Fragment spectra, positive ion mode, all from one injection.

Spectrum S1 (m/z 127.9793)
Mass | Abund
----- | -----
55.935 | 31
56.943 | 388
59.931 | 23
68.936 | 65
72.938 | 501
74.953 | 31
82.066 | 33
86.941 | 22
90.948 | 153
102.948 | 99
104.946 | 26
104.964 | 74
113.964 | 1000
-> Likely inorganic or metal-containing ion. Estimated probability 0.80. Eluted at 0.3 min.

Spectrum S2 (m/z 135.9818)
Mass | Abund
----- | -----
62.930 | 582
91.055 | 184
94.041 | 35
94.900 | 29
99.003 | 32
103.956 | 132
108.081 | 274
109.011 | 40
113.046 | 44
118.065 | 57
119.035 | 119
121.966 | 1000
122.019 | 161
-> Likely inorganic or metal-containing ion. Estimated probability 0.80. Eluted at 0.3 min.

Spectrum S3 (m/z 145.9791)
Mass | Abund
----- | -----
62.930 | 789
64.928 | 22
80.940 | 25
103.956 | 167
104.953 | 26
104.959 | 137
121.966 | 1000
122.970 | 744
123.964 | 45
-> Likely inorganic or metal-containing ion. Estimated probability 0.80. Eluted at 0.3 min.

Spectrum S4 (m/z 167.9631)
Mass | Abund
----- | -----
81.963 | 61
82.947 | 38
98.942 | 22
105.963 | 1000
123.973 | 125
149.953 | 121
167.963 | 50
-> Likely inorganic or metal-containing ion. Estimated probability 0.80. Eluted at 0.3 min.

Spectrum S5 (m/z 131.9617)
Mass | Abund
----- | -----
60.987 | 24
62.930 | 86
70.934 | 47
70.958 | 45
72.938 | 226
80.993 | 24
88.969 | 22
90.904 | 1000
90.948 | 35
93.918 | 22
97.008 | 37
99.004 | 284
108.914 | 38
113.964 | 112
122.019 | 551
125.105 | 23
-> Likely inorganic or metal-containing ion. Estimated probability 0.65. Eluted at 0.3 min.

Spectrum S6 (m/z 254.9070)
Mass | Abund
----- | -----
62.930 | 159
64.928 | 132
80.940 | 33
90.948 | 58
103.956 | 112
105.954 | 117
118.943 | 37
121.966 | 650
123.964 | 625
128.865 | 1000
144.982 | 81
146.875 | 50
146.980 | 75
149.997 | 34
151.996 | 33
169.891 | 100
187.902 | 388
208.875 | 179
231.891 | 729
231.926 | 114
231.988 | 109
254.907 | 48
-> Likely inorganic or metal-containing ion. Estimated probability 0.80. Eluted at 0.3 min.

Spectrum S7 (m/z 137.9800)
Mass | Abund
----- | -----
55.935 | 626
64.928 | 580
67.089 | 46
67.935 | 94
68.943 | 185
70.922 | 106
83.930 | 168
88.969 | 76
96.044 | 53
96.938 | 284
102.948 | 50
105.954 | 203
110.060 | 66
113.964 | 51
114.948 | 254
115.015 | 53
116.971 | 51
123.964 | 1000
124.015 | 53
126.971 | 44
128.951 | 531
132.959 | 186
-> Likely inorganic or metal-containing ion. Estimated probability 0.65. Eluted at 0.3 min.

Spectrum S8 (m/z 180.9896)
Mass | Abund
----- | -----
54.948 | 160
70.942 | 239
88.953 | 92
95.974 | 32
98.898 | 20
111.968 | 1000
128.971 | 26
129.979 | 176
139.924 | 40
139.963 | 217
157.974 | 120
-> Likely inorganic or metal-containing ion. Estimated probability 0.80. Eluted at 0.3 min.

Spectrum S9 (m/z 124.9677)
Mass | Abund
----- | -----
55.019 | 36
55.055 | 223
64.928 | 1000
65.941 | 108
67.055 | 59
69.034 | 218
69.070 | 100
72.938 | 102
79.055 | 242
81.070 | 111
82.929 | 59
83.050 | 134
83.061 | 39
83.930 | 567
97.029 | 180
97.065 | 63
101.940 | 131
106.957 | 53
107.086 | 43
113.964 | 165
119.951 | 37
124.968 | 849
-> Formula: undetermined. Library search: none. Eluted at 0.4 min.

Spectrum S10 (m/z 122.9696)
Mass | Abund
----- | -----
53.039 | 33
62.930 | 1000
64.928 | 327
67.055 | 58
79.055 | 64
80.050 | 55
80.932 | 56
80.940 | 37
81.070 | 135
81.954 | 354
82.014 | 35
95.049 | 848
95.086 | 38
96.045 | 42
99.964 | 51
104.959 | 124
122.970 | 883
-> Precursor loses H2O to 104.959. Formula: undetermined. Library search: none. Eluted at 0.4 min.

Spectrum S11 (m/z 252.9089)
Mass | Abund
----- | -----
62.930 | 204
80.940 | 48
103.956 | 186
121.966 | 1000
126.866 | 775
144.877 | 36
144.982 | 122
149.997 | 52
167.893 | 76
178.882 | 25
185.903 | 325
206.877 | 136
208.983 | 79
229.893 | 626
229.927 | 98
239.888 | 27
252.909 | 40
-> Likely inorganic or metal-containing ion. Estimated probability 0.80. Eluted at 0.4 min.

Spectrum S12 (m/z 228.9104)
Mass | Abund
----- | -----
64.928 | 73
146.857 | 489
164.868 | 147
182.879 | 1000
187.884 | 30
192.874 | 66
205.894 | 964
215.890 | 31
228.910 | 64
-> Likely inorganic or metal-containing ion. Estimated probability 0.80. Eluted at 0.4 min.

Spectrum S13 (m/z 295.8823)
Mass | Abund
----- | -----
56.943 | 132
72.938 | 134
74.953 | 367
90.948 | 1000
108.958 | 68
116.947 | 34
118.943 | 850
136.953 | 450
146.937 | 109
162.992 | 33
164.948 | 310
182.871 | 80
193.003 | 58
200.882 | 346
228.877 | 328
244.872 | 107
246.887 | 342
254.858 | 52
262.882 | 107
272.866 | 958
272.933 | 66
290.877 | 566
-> Likely inorganic or metal-containing ion. Estimated probability 0.80. Eluted at 0.4 min.

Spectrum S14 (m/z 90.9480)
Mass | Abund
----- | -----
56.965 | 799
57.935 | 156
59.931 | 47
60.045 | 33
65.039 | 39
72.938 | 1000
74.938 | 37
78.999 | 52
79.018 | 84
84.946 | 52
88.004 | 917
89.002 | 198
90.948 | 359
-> Precursor loses H2O to 72.938. Formula: undetermined. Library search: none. Eluted at 0.4 min.

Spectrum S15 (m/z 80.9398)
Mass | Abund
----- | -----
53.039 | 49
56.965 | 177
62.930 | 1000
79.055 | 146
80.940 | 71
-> Likely inorganic or metal-containing ion. Estimated probability 0.65. Eluted at 0.4 min.

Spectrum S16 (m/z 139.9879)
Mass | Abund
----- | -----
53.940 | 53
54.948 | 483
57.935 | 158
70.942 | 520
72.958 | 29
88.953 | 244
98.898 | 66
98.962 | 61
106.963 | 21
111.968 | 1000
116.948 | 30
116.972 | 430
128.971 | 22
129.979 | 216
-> Likely inorganic or metal-containing ion. Estimated probability 0.80. Eluted at 0.4 min.

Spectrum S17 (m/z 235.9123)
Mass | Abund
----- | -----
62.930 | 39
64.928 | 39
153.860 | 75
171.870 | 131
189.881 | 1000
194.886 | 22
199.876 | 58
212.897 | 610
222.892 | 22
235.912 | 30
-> Likely inorganic or metal-containing ion. Estimated probability 0.80. Eluted at 0.4 min.

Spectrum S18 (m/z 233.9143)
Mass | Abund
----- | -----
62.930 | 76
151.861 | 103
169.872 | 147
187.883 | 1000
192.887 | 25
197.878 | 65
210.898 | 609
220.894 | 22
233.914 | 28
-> Likely inorganic or metal-containing ion. Estimated probability 0.80. Eluted at 0.4 min.

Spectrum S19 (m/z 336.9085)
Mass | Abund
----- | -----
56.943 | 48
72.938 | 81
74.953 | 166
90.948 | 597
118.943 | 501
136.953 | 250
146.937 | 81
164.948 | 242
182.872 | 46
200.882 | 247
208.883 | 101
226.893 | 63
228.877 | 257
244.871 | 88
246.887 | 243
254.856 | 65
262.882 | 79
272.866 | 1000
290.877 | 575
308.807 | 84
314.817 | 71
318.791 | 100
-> Likely inorganic or metal-containing ion. Estimated probability 0.80. Eluted at 0.4 min.

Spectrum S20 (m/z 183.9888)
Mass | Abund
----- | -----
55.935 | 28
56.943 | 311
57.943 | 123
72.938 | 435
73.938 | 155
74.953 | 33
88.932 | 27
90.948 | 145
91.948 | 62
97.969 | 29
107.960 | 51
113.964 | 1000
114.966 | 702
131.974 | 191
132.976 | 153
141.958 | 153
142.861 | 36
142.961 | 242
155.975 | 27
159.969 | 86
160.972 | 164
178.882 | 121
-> Likely inorganic or metal-containing ion. Estimated probability 0.80. Eluted at 0.4 min.

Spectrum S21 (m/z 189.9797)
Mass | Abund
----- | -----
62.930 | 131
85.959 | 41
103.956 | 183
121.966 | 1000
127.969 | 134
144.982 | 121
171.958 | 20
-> Likely inorganic or metal-containing ion. Estimated probability 0.80. Eluted at 0.4 min.

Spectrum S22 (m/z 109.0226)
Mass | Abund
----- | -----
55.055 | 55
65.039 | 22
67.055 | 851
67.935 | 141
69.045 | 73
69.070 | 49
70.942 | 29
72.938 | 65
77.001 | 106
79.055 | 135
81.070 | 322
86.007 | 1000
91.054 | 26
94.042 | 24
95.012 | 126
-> Formula: undetermined. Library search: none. Eluted at 0.4 min.

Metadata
Acquired on: q-exactive plus
Study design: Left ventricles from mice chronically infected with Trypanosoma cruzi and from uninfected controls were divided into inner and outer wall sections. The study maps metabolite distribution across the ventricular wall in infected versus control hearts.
Run type: standard
Title: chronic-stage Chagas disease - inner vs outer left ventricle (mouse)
